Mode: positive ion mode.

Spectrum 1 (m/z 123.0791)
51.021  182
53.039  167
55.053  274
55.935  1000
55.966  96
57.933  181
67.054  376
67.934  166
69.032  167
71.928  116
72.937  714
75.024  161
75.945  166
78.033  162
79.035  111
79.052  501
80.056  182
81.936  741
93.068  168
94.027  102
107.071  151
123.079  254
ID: Tentative composition C8H11O+. Some main peaks are unassigned, so the spectrum may be mixed. Observed at 25.5 min.

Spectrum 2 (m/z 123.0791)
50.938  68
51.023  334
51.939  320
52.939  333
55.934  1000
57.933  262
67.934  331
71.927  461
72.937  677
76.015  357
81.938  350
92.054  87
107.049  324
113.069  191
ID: Tentative composition C8H11O+. This scan alone may not settle the call. Some main peaks are unassigned, so the spectrum may be mixed. Observed at 25.5 min.

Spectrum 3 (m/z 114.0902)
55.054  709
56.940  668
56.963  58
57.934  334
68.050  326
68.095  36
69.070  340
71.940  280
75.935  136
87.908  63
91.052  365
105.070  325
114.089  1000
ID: Precursor loses CH3NO to 69.070. Low-mass fragments fit 69.070 C5H9+, 55.054 C4H7+. No confident formula. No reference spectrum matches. Observed at 25.6 min.

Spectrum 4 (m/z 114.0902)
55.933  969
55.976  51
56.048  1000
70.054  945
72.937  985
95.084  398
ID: Tentative composition C6H12NO+. Some main peaks are unassigned, so the spectrum may be mixed. Observed at 25.6 min.

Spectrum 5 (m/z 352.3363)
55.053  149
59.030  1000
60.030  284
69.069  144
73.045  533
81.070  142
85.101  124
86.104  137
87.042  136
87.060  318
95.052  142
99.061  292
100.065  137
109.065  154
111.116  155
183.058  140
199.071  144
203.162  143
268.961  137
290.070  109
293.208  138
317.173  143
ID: Low-mass fragments fit 111.116 C8H15+, 109.065 C7H9O+, 87.042 C4H7O2+, 85.101 C6H13+, 81.070 C6H9+, 69.069 C5H9+, 55.053 C4H7+. No confident formula. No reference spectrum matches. Observed at 25.6 min.

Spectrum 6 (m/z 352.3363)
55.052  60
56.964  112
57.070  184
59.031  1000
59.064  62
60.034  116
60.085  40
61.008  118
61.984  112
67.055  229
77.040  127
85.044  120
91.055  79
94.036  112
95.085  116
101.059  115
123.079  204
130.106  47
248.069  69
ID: Low-mass fragments fit 95.085 C7H11+, 67.055 C5H7+, 57.070 C4H9+. No confident formula. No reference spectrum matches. Observed at 25.6 min.

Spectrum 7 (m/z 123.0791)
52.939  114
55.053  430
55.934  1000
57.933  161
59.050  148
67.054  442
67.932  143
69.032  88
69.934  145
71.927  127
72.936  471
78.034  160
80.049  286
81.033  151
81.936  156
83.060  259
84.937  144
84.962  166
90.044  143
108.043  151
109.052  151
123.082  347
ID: Tentative composition C8H11O+. Some main peaks are unassigned, so the spectrum may be mixed. Observed at 25.6 min.

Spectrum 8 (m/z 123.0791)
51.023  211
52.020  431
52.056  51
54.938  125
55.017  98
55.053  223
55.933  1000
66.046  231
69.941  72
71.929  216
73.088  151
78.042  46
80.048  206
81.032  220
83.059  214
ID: Tentative composition C8H11O+. This scan alone may not settle the call. Some main peaks are unassigned, so the spectrum may be mixed. Observed at 25.6 min.

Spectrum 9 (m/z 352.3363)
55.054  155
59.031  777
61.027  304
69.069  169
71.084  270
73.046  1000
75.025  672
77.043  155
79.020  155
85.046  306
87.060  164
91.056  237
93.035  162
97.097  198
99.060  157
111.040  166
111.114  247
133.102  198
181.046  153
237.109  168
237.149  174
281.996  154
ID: Low-mass fragments fit 69.069 C5H9+, 61.027 C2H5O2+, 55.054 C4H7+. No confident formula. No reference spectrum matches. Observed at 25.7 min.

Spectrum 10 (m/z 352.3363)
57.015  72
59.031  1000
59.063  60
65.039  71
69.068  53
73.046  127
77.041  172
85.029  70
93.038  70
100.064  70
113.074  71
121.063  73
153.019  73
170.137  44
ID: Low-mass fragments fit 85.029 C4H5O2+, 65.039 C5H5+. No confident formula. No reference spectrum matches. Observed at 25.7 min.

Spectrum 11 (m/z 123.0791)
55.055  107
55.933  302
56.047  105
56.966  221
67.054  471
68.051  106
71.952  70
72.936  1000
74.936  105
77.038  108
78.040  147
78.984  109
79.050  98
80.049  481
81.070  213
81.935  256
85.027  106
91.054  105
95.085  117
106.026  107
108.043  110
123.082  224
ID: Tentative composition C8H11O+. Some main peaks are unassigned, so the spectrum may be mixed. Observed at 25.7 min.

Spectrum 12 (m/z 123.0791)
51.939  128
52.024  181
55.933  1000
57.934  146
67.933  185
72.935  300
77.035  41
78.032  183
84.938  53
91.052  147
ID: Tentative composition C8H11O+. This scan alone may not settle the call. Some main peaks are unassigned, so the spectrum may be mixed. Observed at 25.7 min.

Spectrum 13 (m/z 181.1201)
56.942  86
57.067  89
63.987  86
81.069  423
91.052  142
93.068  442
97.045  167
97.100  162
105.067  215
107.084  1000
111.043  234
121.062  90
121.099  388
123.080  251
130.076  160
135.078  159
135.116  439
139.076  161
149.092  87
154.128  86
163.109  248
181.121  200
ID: C11H17O2+; most likely C11H16O2 as [M+H]+. No structure assigned. Observed at 25.7 min.
Chance of each structure for C11H16O2 [M+H]+: Dihydroactinidiolide, CC1(C)CCCC2(C)OC(=O)C=C12 0.45 | C=C(C)C1CC(=O)C2(C)OC2(C)C1 0.05 | 4-(4-methylpent-3-enyl)-2,3-dihydropyran-6-one, CC(C)=CCCC1=CC(=O)OCC1 0.05 | 5-methyl-2-[(Z,2S)-pent-3-en-2-yl]-2,3-dihydropyran-6-one, CC=CC(C)C1CC=C(C)C(=O)O1 0.03 | something else 0.42
Annotated peaks: 81.069: C6H9+ (C5H8O2 lost) | 93.068: C7H9+ (C4H8O2 lost) | 97.100: C7H13+ (C4H4O2 lost) | 107.084: C8H11+ (C3H6O2 lost) | 111.043: C6H7O2+ (C5H10 lost) | 123.080: C8H11O+ (C3H6O lost) | 130.076: C10H10+• | 135.116: C10H15+ (CH2O2 lost) | 163.109: C11H15O+ (H2O lost) | 181.121: precursor

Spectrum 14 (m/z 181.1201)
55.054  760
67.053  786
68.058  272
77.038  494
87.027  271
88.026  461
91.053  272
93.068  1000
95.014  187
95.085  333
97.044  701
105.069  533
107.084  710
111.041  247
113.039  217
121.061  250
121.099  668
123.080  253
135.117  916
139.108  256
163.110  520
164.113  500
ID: Tentatively Dihydroactinidiolide, CC1(C)CCCC2(C)OC(=O)C=C12 (C11H16O2, [M+H]+). Observed at 25.8 min.
Chance of each structure for C11H16O2 [M+H]+: Dihydroactinidiolide, CC1(C)CCCC2(C)OC(=O)C=C12 0.56 | 3-ethyl-3-methyl-4,5,6,7-tetrahydro-2-benzofuran-1-one, CCC1(C)OC(=O)C2=C1CCCC2 0.05 | 3a,5,6-trimethyl-3,4,7,7a-tetrahydro-2-benzofuran-1-one, CC1=C(C)CC2(C)COC(=O)C2C1 0.03 | something else 0.36
Annotated peaks: 55.054: C4H7+ (C7H10O2 lost) | 67.053: C5H7+ (C6H10O2 lost) | 77.038: C6H5+ (C5H12O2 lost) | 91.053: C7H7+ (C4H10O2 lost) | 93.068: C7H9+ (C4H8O2 lost) | 95.085: C7H11+ (C4H6O2 lost) | 105.069: C8H9+ (C3H8O2 lost) | 107.084: C8H11+ (C3H6O2 lost) | 123.080: C8H11O+ (C3H6O lost) | 163.110: C11H15O+ (H2O lost)

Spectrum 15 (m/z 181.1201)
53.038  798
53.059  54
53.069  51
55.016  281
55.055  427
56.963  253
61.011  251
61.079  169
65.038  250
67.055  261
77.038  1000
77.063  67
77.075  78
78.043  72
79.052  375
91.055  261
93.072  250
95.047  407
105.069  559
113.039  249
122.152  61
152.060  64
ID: Tentative composition C11H17O2+. Observed at 25.8 min.
Annotated peaks: 53.038: C4H5+ (C7H12O2 lost) | 55.016: C3H3O+ (C8H14O lost) | 55.055: C4H7+ (C7H10O2 lost) | 65.038: C5H5+ (C6H12O2 lost) | 67.055: C5H7+ (C6H10O2 lost) | 77.038: C6H5+ (C5H12O2 lost) | 105.069: C8H9+ (C3H8O2 lost)

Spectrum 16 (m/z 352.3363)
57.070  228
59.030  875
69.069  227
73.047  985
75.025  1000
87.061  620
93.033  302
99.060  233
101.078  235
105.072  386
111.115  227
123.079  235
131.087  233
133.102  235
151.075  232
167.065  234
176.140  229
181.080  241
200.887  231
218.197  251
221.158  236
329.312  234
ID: Low-mass fragments fit 151.075 C9H11O2+, 111.115 C8H15+, 93.033 C6H5O+, 69.069 C5H9+, 57.070 C4H9+. No confident formula. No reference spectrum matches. Observed at 25.8 min.

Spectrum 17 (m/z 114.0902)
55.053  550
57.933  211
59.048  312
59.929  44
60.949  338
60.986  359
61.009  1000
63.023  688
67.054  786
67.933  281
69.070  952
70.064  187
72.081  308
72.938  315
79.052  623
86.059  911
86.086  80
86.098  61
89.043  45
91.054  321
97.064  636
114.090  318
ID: C6H12NO+; most likely C6H11NO as [M+H]+. No structure assigned. Observed at 25.8 min.

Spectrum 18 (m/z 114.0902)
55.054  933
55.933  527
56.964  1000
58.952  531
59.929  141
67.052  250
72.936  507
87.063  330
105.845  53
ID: Composition C6H12NO+; not identified further. This scan alone may not settle the call. Some main peaks are unassigned, so the spectrum may be mixed. Observed at 25.8 min.

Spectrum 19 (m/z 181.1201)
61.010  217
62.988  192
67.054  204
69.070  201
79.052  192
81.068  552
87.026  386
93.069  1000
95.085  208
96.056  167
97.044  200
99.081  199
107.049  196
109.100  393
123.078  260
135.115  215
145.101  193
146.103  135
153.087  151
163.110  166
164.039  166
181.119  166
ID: C11H17O2+; most likely C11H16O2 as [M+H]+. No structure assigned. Observed at 25.9 min.
Chance of each structure for C11H16O2 [M+H]+: Dihydroactinidiolide, CC1(C)CCCC2(C)OC(=O)C=C12 0.15 | 4-(4-methylpent-3-enyl)-2,3-dihydropyran-6-one, CC(C)=CCCC1=CC(=O)OCC1 0.06 | (4-prop-1-en-2-ylcyclohexen-1-yl)methyl formate, C=C(C)C1CC=C(COC=O)CC1 0.04 | something else 0.75
Annotated peaks: 67.054: C5H7+ (C6H10O2 lost) | 69.070: C5H9+ (C6H8O2 lost) | 81.068: C6H9+ (C5H8O2 lost) | 93.069: C7H9+ (C4H8O2 lost) | 95.085: C7H11+ (C4H6O2 lost) | 99.081: C6H11O+ (C5H6O lost) | 107.049: C7H7O+ (C4H10O lost) | 109.100: C8H13+ (C3H4O2 lost) | 135.115: C10H15+ (CH2O2 lost) | 163.110: C11H15O+ (H2O lost) | 181.119: precursor

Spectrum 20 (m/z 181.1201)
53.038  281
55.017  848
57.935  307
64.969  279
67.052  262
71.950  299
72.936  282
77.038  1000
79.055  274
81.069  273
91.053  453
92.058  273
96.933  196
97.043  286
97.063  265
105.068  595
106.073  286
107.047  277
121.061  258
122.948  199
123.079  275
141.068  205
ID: Tentative composition C11H17O2+. Observed at 25.9 min.
Annotated peaks: 53.038: C4H5+ (C7H12O2 lost) | 55.017: C3H3O+ (C8H14O lost) | 77.038: C6H5+ (C5H12O2 lost) | 81.069: C6H9+ (C5H8O2 lost) | 91.053: C7H7+ (C4H10O2 lost) | 97.063: C6H9O+ (C5H8O lost) | 105.068: C8H9+ (C3H8O2 lost) | 107.047: C7H7O+ (C4H10O lost) | 123.079: C8H11O+ (C3H6O lost)

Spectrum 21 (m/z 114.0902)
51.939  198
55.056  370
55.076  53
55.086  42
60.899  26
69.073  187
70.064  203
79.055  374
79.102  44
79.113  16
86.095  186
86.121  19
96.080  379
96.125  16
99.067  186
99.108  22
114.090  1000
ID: Composition C6H12NO+; not identified further. Observed at 25.9 min.

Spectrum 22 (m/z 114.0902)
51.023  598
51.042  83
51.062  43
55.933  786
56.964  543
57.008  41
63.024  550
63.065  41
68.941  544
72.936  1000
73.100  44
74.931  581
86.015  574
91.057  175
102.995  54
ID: Tentative composition C6H12NO+. Some main peaks are unassigned, so the spectrum may be mixed. Observed at 25.9 min.

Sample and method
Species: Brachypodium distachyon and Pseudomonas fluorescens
MS platform: 6520 Quadrupole Time-of-Flight LC/MS
Study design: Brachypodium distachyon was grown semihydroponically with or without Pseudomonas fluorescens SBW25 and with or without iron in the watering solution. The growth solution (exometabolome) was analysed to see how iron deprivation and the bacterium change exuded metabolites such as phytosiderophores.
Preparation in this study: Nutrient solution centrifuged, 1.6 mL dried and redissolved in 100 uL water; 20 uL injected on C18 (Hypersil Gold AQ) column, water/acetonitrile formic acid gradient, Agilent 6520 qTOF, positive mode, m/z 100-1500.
Material: plant growth solution
Strain: Bd21 and SBW25
Dataset: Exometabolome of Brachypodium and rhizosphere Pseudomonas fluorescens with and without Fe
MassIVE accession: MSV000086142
